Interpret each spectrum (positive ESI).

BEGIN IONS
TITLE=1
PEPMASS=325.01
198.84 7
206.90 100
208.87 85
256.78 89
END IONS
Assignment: Likely inorganic or metal-containing ion. Estimated probability 0.65. Observed at 33.1 min.

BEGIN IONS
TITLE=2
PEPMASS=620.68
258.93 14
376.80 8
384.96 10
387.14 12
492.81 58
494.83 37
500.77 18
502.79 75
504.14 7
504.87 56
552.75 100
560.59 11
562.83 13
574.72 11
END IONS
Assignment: Likely inorganic or metal-containing ion. Estimated probability 0.65. Observed at 33.1 min.

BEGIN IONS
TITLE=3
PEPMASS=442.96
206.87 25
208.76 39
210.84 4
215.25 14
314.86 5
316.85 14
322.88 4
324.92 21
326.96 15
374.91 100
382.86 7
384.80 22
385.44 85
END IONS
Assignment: Likely inorganic or metal-containing ion. Estimated probability 0.65. Observed at 33.2 min.

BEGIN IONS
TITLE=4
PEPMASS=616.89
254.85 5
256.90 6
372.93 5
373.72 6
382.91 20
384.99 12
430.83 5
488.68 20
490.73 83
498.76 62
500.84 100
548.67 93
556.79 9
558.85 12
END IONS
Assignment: Likely inorganic or metal-containing ion. Estimated probability 0.65. Observed at 33.2 min.

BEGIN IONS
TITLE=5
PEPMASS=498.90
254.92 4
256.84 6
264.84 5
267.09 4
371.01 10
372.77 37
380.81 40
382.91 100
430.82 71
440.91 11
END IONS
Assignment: Likely inorganic or metal-containing ion. Estimated probability 0.65. Observed at 33.2 min.

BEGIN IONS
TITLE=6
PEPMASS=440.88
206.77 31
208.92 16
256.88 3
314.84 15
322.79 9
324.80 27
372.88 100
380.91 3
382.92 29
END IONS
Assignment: Likely inorganic or metal-containing ion. Estimated probability 0.65. Observed at 33.3 min.

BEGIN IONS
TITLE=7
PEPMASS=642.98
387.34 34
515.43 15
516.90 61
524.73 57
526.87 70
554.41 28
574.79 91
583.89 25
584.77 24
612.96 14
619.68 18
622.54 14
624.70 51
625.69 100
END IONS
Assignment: Likely inorganic or metal-containing ion. Estimated probability 0.65. Observed at 33.5 min.

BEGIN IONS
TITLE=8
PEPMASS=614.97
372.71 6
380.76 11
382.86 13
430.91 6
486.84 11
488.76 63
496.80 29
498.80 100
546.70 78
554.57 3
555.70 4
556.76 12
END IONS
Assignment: Likely inorganic or metal-containing ion. Estimated probability 0.65. Observed at 33.5 min.

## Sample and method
Organism: Actaea racemosa
Mass spectrometer: LTQ XL
Sample: material: seed extract
Dataset: Analysis of botanicals and botanical supplements by LC-MS/MS-based molecular networking: approaches for annotating plant metabolites and authentication
